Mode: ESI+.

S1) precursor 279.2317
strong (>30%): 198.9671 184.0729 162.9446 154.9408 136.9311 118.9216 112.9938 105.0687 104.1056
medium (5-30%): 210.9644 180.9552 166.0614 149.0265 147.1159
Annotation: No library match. No formula scored well. Small ions: 147.1159 C11H15+. RT 9.4 min.

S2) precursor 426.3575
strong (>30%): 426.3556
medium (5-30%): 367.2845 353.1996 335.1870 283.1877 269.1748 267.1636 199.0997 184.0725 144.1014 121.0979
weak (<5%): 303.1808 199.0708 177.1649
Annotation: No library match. No formula scored well. Precursor loses C3H9N to 367.2845. RT 9.5 min.

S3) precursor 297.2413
strong (>30%): 147.1161 [C11H15+] 119.0850 [C9H11+] 105.0705 [C8H9+]
medium (5-30%): 243.2114 [C18H27+] 165.1253 151.1089 145.0978 135.1153 131.0848 [C10H11+] 109.1001 [C8H13+] 108.0872 107.0850 [C8H11+] 99.0815 93.0705 [C7H9+]
Annotation: C18H33O3+; most likely C18H32O3 as [M+H]+. No structure assigned. (p = 0.74). RT 9.5 min.

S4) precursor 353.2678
strong (>30%): 261.2200 [C18H29O+] 243.2106 [C18H27+] 173.1326 [C13H17+] 161.1301 149.1316 [C11H17+] 135.1163 [C10H15+] 133.1010 [C10H13+] 131.0857 [C10H11+] 121.1011 [C9H13+] 119.0843 [C9H11+] 109.1008 [C8H13+] 107.0859 [C8H11+] 105.0715 95.0875
Annotation: Probably MG 18:3, C21H36O4, as [M+H]+. (p = 0.82). RT 9.6 min.

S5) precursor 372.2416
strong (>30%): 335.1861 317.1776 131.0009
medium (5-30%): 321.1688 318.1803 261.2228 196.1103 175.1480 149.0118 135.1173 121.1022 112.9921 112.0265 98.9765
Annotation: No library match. No formula scored well. Small ions: 135.1173 C10H15+. RT 9.6 min.

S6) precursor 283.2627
strong (>30%): 247.2377 163.1460 149.1325 [C11H17+] 139.1104 135.1162 [C10H15+] 121.1019 [C9H13+] 107.0863 [C8H11+] 97.1007 [C7H13+] 95.0873
medium (5-30%): 177.1636 153.1276 [C10H17O+] 125.0961 [C8H13O+] 97.0630 91.0558
Annotation: C18H35O2+; most likely C18H34O2 as [M+H]+. No structure assigned. (p = 0.84). RT 9.7 min.

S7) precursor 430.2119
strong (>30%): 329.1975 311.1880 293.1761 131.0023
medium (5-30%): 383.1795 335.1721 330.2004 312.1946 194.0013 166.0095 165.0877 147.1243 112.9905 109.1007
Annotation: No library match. No formula scored well. Small ions: 147.1243 C5H15N4O+, 109.1007 C8H13+. RT 9.9 min.

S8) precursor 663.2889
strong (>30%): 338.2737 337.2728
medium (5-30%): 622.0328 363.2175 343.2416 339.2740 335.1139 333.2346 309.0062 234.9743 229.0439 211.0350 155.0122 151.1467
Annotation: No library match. No formula scored well. RT 10.0 min.

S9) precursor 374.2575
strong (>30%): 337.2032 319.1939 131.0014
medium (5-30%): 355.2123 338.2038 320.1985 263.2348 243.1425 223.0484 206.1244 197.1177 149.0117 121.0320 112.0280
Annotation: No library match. No formula scored well. RT 10.1 min.

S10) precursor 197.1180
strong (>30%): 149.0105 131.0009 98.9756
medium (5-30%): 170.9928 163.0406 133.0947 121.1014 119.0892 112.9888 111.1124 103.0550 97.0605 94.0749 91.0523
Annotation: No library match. No formula scored well. Small ions: 121.1014 C9H13+. RT 10.1 min.

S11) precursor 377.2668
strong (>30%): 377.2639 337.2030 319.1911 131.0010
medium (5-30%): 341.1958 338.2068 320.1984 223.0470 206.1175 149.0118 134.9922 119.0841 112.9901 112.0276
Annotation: Composition C21H38NaO4+; not identified further. Another ion of the same compound would help confirm this. RT 10.1 min.

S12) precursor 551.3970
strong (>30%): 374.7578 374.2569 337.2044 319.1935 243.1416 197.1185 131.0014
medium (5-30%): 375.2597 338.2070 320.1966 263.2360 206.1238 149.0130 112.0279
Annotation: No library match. No formula scored well. RT 10.1 min.

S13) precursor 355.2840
strong (>30%): 337.2728 [C21H37O3+] 263.2358 [C18H31O+] 245.2253 [C18H29+] 175.1470 [C13H19+] 163.1474 [C12H19+] 161.1323 [C12H17+] 147.1161 [C11H15+] 135.1169 [C10H15+] 133.1012 [C10H13+] 121.1011 [C9H13+] 109.1010 [C8H13+] 107.0855 [C8H11+] 95.0859 [C7H11+]
medium (5-30%): 123.1159 [C9H15+]
Annotation: C21H39O4+; most likely C21H38O4 as [M+H]+. No structure assigned. (p = 0.92). RT 10.2 min.

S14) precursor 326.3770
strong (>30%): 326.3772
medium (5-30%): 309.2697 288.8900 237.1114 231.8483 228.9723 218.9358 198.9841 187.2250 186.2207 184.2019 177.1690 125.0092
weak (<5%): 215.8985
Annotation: Tentatively Didecyl-dimethylammonium, CCCCCCCCCC[N+](C)(C)CCCCCCCCCC or a related isomer (C22H48N, [M]+). RT 10.3 min.

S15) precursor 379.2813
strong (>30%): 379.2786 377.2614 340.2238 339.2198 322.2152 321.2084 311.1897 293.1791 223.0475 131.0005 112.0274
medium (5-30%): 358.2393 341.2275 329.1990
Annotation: Composition C21H40NaO4+; not identified further. Another ion of the same compound would help confirm this. Much of the strong signal is not assigned to this ion. RT 10.7 min.

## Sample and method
Sample origin: Mus musculus
Instrument: maXis
Preparation in this study: Aqueous and organic extraction fractions; LC-MS on a Bruker maXis QTOF.
Sample metadata: extract: aqueous
Title: Mouse dataset
